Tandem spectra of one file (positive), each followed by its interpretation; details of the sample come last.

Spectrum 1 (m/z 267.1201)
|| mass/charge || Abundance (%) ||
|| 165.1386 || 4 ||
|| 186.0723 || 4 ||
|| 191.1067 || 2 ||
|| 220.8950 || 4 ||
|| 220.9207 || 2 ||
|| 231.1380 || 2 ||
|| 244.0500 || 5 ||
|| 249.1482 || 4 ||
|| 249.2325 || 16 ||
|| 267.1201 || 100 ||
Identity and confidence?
Ion formula probably C12H20NaO5+. A better scan would help confirm this. Observed at 5.3 min.

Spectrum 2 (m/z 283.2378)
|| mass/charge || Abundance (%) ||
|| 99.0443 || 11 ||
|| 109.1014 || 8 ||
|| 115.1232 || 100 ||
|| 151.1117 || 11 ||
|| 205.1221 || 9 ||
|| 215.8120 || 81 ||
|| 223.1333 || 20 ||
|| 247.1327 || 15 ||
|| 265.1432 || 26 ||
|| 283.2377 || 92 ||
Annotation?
Ion formula probably C16H31N2O2+. Another ion of the same compound would help confirm this. Observed at 5.6 min.

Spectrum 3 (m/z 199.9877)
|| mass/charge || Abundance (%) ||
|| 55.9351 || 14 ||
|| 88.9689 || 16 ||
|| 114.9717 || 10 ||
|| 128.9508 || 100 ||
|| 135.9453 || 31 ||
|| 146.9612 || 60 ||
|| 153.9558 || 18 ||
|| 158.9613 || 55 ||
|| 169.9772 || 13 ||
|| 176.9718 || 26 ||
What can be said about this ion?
Likely inorganic or metal-containing ion. Estimated probability 0.80. Observed at 5.3 min.

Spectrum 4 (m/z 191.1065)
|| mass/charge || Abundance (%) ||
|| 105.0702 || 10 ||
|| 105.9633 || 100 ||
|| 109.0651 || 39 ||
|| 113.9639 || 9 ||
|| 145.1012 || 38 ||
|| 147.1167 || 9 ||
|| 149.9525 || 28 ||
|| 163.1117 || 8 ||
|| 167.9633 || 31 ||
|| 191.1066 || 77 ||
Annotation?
Composition C12H15O2+; not identified further. Observed at 5.7 min.

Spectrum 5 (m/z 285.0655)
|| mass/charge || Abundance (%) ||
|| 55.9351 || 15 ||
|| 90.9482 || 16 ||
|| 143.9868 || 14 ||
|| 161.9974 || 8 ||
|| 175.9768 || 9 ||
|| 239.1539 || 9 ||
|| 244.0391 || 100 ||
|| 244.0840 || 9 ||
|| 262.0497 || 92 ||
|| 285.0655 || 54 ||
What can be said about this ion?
Reads as iron adduct ion (FeC11H19NO4+). Estimated probability 0.92. Observed at 5.3 min.

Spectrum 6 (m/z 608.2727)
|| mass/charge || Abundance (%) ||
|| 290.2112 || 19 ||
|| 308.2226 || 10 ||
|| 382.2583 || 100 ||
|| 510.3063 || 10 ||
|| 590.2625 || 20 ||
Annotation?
Neutral losses: H2O to 590.2625. Candidate ion formulas, none certain: C27H46NO12S+ 0.16. Observed at 5.3 min.

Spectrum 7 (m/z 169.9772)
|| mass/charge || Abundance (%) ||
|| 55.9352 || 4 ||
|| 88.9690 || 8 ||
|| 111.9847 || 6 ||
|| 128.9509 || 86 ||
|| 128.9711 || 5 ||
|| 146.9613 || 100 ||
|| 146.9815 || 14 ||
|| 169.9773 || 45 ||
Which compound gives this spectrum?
Likely inorganic or metal-containing ion. Estimated probability 0.80. Observed at 5.8 min.

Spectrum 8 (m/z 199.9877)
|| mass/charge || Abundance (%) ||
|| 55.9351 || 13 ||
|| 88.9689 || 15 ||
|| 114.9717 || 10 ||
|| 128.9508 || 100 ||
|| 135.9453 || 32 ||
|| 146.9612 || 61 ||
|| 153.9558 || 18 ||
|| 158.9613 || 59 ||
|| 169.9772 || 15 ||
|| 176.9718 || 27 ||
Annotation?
Likely inorganic or metal-containing ion. Estimated probability 0.80. Observed at 5.6 min.

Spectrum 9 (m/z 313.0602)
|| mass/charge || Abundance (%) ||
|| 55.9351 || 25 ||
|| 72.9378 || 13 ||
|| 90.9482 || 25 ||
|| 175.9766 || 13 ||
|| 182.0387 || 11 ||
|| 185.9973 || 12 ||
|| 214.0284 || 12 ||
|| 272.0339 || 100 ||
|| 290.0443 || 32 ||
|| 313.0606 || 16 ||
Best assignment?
Reads as iron adduct ion (FeC12H19NO5+). Estimated probability 0.92. Observed at 5.3 min.

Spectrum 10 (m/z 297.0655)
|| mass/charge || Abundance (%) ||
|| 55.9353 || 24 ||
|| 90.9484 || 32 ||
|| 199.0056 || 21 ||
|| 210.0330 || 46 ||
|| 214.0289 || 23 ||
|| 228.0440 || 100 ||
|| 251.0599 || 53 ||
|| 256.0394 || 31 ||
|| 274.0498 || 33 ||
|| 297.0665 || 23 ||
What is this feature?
Reads as iron adduct ion (FeC12H19NO4+). Estimated probability 0.89. Observed at 5.7 min.

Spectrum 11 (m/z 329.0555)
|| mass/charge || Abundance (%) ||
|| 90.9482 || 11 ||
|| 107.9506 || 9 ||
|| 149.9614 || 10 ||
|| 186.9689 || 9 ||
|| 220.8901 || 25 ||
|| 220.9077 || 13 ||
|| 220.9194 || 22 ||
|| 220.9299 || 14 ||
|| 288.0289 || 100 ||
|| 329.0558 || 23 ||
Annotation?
Likely inorganic or metal-containing ion. Estimated probability 0.80. Observed at 5.9 min.

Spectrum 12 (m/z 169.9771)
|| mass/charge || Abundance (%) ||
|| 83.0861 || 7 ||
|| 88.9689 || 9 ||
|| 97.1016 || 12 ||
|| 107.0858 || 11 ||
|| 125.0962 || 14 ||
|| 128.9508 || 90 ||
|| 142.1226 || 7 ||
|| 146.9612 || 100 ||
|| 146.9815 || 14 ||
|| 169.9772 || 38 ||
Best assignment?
Likely inorganic or metal-containing ion. Estimated probability 0.80. Observed at 5.3 min.

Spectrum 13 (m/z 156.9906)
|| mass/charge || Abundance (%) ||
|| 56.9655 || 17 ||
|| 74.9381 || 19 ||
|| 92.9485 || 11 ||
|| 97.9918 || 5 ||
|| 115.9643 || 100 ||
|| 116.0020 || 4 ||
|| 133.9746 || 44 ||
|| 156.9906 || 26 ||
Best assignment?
Likely inorganic or metal-containing ion. Estimated probability 0.80. Observed at 5.4 min.

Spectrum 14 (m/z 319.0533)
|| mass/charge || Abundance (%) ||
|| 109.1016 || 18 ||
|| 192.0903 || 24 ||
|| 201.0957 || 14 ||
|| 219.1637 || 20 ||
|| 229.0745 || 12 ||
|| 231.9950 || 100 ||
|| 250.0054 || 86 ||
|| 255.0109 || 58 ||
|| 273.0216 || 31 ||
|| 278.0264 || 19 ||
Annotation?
Small ions: 109.1016 C8H13+. Observed at 5.3 min.

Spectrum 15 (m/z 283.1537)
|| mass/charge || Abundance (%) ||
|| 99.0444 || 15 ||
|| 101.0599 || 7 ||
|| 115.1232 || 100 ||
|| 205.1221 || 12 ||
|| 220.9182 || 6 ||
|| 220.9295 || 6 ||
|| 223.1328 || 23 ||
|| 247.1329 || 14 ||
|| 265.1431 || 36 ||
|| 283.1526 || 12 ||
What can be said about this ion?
C15H23O5+; most likely C15H22O5 as [M+H]+. No structure assigned. Observed at 5.6 min.

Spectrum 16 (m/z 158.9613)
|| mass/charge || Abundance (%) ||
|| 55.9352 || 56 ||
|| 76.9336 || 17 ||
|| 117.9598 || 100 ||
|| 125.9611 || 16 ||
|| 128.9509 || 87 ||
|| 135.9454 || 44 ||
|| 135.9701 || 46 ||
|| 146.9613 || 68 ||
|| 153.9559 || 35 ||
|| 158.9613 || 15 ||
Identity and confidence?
Likely inorganic or metal-containing ion. Estimated probability 0.80. Observed at 5.8 min.

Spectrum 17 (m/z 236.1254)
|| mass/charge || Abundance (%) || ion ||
|| 195.0991 || 100 || C9H16NaO3+ (loss of C2H3N) ||
|| 218.1175 || 4 ||  ||
|| 220.8955 || 12 ||  ||
|| 220.9134 || 5 ||  ||
|| 220.9250 || 10 ||  ||
|| 220.9357 || 8 ||  ||
|| 231.1072 || 4 ||  ||
|| 236.1273 || 34 || C11H19NNaO3+ precursor ||
Identity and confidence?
Ion formula probably C11H19NNaO3+. Estimated probability 0.51. Observed at 5.3 min.

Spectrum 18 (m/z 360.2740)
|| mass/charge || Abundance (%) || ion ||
|| 60.0451 || 100 || C2H6NO+ ||
|| 142.1226 || 9 || C8H16NO+ ||
|| 155.1065 || 8 || C9H15O2+ ||
|| 160.1331 || 24 || C8H18NO2+ ||
|| 173.1171 || 17 || C9H17O3+ ||
|| 187.1327 || 22 || C10H19O3+ ||
|| 225.1483 || 6 ||  ||
|| 228.1592 || 5 || C12H22NO3+ ||
|| 246.1699 || 7 || C12H24NO4+ ||
|| 360.2739 || 64 || C19H38NO5+ precursor ||
Best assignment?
C19H38NO5+; most likely C19H37NO5 as [M+H]+. No structure assigned. Estimated probability 0.86. Observed at 5.6 min.

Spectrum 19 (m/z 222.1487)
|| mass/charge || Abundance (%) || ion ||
|| 93.0704 || 13 || C7H9+ ||
|| 122.0966 || 18 || C8H12N+ ||
|| 135.1168 || 33 || C10H15+ (loss of C3H5NO2) ||
|| 152.1070 || 21 || C9H14NO+ (loss of C4H6O) ||
|| 162.1280 || 15 || C11H16N+ (loss of C2H4O2) ||
|| 177.1273 || 27 || C12H17O+ (loss of CH3NO) ||
|| 204.1381 || 13 || C13H18NO+ (loss of H2O) ||
|| 204.1746 || 37 ||  ||
|| 205.1224 || 11 || C13H17O2+ (loss of NH3) ||
|| 222.1487 || 100 || C13H20NO2+ precursor ||
Best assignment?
Composition C13H20NO2+; not identified further. Estimated probability 0.95. Observed at 5.4 min.

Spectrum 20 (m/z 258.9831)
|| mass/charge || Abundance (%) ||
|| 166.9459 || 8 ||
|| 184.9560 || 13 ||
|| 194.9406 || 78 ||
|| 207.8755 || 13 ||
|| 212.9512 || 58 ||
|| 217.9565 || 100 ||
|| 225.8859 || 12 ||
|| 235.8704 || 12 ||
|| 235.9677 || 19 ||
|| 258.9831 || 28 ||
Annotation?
Likely inorganic or metal-containing ion. Estimated probability 0.80. Observed at 5.7 min.

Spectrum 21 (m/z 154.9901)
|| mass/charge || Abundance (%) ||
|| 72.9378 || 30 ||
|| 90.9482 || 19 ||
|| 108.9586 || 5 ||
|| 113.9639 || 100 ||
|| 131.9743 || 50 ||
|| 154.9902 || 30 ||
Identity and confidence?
Likely inorganic or metal-containing ion. Estimated probability 0.80. Observed at 5.8 min.

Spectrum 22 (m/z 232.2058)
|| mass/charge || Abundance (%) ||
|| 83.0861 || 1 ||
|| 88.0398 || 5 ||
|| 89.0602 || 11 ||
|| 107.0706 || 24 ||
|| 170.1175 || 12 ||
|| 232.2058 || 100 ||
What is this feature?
Small ions: 83.0861 C6H11+. Observed at 5.3 min.

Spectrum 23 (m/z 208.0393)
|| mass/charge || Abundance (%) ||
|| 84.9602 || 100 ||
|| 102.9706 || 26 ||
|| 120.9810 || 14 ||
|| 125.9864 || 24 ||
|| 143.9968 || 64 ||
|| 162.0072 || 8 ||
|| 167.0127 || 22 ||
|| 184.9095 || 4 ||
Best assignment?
Reads as calcium adduct ion (CaC7H10N3O2+). Estimated probability 0.80. Observed at 5.4 min.

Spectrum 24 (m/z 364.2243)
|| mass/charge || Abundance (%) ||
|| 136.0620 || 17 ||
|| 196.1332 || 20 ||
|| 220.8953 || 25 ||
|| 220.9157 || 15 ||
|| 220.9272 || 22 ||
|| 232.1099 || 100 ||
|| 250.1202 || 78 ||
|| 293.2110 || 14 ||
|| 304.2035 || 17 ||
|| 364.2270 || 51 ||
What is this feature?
Neutral losses: C2H4O2 to 304.2035. Small ions: 136.0620 C5H6N5+. Often a marker: 136.0620 (protonated adenine); isomers are possible. Candidate ion formulas, none certain: C17H35NO5P+ 0.16. Observed at 5.6 min.

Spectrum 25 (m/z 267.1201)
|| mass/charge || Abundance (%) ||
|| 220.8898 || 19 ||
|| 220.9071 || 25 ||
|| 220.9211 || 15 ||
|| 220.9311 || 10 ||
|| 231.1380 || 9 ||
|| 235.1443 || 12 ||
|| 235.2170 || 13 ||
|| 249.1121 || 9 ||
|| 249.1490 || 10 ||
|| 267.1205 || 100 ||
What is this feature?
Ion formula probably C12H20NaO5+. A better scan would help confirm this. Observed at 5.6 min.

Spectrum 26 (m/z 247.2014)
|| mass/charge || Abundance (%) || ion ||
|| 121.1014 || 7 || C9H13+ ||
|| 124.0870 || 26 ||  ||
|| 135.0805 || 8 || C9H11O+ ||
|| 153.0912 || 6 ||  ||
|| 170.1174 || 100 || C9H16NO2+ (loss of C3H11NO) ||
|| 187.0948 || 10 ||  ||
|| 202.1436 || 55 || C10H20NO3+ (loss of C2H7N) ||
|| 203.1276 || 13 ||  ||
|| 217.0092 || 29 ||  ||
|| 217.0226 || 26 ||  ||
Identity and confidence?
Ion formula probably C12H27N2O3+. Another ion of the same compound would help confirm this. Estimated probability 0.84. Observed at 5.2 min.

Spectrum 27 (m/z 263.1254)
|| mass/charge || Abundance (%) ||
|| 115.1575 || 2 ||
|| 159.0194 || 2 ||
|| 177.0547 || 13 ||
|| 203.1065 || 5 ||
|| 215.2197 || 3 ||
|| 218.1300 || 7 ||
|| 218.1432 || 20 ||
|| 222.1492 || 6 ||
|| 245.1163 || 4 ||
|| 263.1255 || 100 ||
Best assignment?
Ion formula probably C13H20NaO4+. Another ion of the same compound would help confirm this. Observed at 5.7 min.

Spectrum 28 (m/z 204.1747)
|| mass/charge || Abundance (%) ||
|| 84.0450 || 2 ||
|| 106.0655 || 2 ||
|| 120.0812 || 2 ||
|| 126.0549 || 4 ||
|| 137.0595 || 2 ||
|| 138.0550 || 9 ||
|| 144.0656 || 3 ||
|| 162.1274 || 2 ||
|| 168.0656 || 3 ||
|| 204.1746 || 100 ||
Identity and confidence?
Composition C14H22N+; not identified further. A better scan would help confirm this. Observed at 5.8 min.

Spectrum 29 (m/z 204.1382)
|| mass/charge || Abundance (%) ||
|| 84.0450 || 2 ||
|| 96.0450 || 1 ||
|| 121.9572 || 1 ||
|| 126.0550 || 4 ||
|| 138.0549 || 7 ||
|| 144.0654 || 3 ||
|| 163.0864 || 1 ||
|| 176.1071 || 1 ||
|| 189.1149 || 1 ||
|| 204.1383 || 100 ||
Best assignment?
Ion formula probably C13H18NO+. Observed at 5.7 min.

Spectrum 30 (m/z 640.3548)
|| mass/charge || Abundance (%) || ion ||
|| 136.0618 || 100 || C5H6N5+ ||
|| 386.2545 || 4 || C20H36NO6+ ||
|| 478.3022 || 77 ||  ||
|| 640.3549 || 36 || C30H50N5O10+ precursor ||
Which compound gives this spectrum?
Ion formula probably C30H50N5O10+. Estimated probability 0.51. Observed at 5.7 min.

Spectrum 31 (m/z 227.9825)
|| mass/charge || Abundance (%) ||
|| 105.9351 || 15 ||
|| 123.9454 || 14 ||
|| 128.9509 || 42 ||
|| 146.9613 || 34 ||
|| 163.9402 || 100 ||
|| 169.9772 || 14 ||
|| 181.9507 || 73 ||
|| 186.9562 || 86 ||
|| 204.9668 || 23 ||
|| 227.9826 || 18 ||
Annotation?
Likely inorganic or metal-containing ion. Estimated probability 0.80. Observed at 5.3 min.

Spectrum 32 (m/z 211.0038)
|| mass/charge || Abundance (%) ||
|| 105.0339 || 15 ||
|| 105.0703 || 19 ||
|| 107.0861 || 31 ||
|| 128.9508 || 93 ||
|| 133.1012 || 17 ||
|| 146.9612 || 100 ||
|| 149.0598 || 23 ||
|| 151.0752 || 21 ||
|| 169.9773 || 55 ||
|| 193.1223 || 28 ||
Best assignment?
Reads as iron adduct ion (FeC6H9N3O2+). Estimated probability 0.72. Observed at 5.4 min.

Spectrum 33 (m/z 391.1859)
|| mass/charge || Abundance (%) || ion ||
|| 106.0768 || 6 ||  ||
|| 149.0235 || 36 || C8H5O3+ ||
|| 159.9511 || 6 ||  ||
|| 221.0919 || 14 || C11H13N2O3+ ||
|| 221.1050 || 32 || C12H15NO3+• ||
|| 242.1060 || 9 || C14H14N2O2+• ||
|| 257.1283 || 72 || C15H17N2O2+ ||
|| 293.9803 || 7 ||  ||
|| 373.1752 || 26 ||  ||
|| 391.1853 || 100 || C20H27N2O6+ precursor ||
Identity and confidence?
C20H27N2O6+; most likely C20H26N2O6 as [M+H]+. No structure assigned. A better scan would help confirm this. Estimated probability 0.80. Observed at 5.8 min.

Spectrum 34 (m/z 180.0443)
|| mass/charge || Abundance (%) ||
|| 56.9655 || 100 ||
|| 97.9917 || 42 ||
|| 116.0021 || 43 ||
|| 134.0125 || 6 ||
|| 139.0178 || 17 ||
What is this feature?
Reads as calcium adduct ion (CaC6H10N3O+). Estimated probability 0.94. Observed at 5.8 min.

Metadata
Source given for the study: environmental samples
Study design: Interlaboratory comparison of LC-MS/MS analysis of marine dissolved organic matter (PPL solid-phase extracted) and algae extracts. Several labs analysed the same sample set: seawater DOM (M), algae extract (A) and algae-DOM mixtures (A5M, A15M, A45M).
Material: algae extract
Method: laboratory 8
Extract: PPL solid-phase extraction
Study: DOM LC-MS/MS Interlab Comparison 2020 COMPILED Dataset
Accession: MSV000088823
